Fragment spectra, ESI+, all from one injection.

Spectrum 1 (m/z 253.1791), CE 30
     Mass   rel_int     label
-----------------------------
  57.0709       560 C4H9+ (C11H16O3 lost)
  60.9128       109
  69.0707       110 C5H9+ (C10H16O3 lost)
  71.0863       226 C5H11+ (C10H14O3 lost)
  72.0127       128
  73.0402       200
  81.0707       263 C6H9+ (C9H16O3 lost)
  83.0862       201 C6H11+ (C9H14O3 lost)
  85.1018       194 C6H13+ (C9H12O3 lost)
  95.0863       253 C7H11+ (C8H14O3 lost)
  97.0654       132 C6H9O+ (C9H16O2 lost)
  98.9844       999
 109.1014       226 C8H13+ (C7H12O3 lost)
 113.0603       552 C6H9O2+ (C9H16O lost)
 118.0093        93
 119.0853       102 C9H11+ (C6H14O3 lost)
 121.1011       240 C9H13+ (C6H12O3 lost)
 123.0804       200 C8H11O+ (C7H14O2 lost)
 135.0804       160 C9H11O+ (C6H14O2 lost)
 137.0964       246 C9H13O+ (C6H12O2 lost)
 141.0549       259 C7H9O3+ (C8H16 lost)
 151.1120       100 C10H15O+ (C5H10O2 lost)
 175.1469       196
 179.1085       125
 189.1269       256
 193.1598       459 C13H21O+ (C2H4O2 lost)
 196.1733       134
 197.1168       498
 211.1688       380
 217.1214       206
 225.1477       105
 235.1318       406
Identity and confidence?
Ion C15H25O3+, likely [M+H]+ of C15H24O3; structure open. It comes off at 785 s.

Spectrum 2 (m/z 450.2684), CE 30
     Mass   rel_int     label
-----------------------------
  57.0709        38
  58.0659       145
  74.0972       180
  97.1017        52  C7H13+
 101.8882        24
 123.0817        43 C8H11O+
 125.0963       244 C8H13O+
 131.0341        80 C5H7O4+
 133.0647        43  C9H9O+
 135.0804        29
 140.1441        68
 153.0903        42
 171.1022       172 C9H15O3+
 189.1118       436 C9H17O4+
 190.1150        38
 203.1286        41 C10H19O4+
 227.1278       860 C12H19O4+
 228.1313        56
 245.1382       999
 246.1425        90
 376.2617       186
 397.2223       153 C21H33O7+ (2 H2O + NH3 lost)
 415.2346       170 C21H35O8+ (H2O + NH3 lost)
 416.2302        42 C20H34NO8+ (CH6O lost)
What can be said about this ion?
The ion is C21H40NO9+. Class: Glycerolipids. It comes off at 786 s.

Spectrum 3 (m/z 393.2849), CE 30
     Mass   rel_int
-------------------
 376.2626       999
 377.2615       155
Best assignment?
Tentative composition C21H37N4O3+. It comes off at 786 s.

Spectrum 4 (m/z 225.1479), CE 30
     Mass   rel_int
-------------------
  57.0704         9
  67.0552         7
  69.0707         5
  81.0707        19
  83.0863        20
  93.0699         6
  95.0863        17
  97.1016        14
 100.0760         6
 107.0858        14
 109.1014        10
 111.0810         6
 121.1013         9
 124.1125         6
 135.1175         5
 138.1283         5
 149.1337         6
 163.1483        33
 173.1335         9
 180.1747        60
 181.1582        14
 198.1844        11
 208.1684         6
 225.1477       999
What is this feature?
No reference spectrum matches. No confident formula. Mass differences fit CO2 to 181.1582. Fragments with one fitting formula: 173.1335 C13H17+, 163.1483 C12H19+, 135.1175 C10H15+, 121.1013 C9H13+, 111.0810 C7H11O+, 109.1014 C8H13+, 107.0858 C8H11+, 97.1016 C7H13+, 95.0863 C7H11+, 93.0699 C7H9+, 83.0863 C6H11+, 69.0707 C5H9+, 57.0704 C4H9+. It comes off at 787 s.

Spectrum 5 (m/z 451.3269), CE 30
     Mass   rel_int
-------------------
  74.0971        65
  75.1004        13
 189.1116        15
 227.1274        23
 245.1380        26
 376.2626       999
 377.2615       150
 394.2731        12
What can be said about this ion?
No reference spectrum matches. Candidate ion formulas, none certain: C24H43N4O4+ 0.60. Top candidate: [M+H]+ of C24H42N4O4. Fragments with one fitting formula: 74.0971 C4H12N+. It comes off at 787 s.

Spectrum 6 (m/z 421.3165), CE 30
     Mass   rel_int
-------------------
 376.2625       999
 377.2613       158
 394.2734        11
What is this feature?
Tentative composition C23H41N4O3+. It comes off at 788 s.

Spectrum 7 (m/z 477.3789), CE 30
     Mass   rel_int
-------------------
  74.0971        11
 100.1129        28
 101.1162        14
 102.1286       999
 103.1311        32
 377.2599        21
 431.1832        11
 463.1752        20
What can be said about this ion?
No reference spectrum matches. Candidate ion formulas, none certain: C27H49N4O3+ 0.65. Top candidate: [M+H]+ of C27H48N4O3. Fragments with one fitting formula: 102.1286 C6H16N+. It comes off at 788 s.

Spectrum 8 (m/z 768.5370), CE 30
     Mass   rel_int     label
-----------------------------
 376.2625       999
 377.2613       141 C25H33N2O+
 394.2731        12
Which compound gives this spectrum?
Tentatively CC(C)(C)C(=O)Nc1cc(NC(=O)C(C)(C)C)cc(NC(=O)C(C)(C)C)c1 (C21H33N3O3, [2M+NH4]+). Another ion of the same compound would help confirm this. It comes off at 788 s.

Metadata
Species: Homo sapiens
Acquired on: Agilent 6545 QTOF
Sample: strain: MDA-MB-231; genotype: KDM2B knockdown (shKDM2B); extract: 80% methanol; material: breast cancer cells; chromatography: Reversed phase; Agilent InfityLab Poroshell 120 SB-C18 (100 x 2.1mm, 2.7um)
Data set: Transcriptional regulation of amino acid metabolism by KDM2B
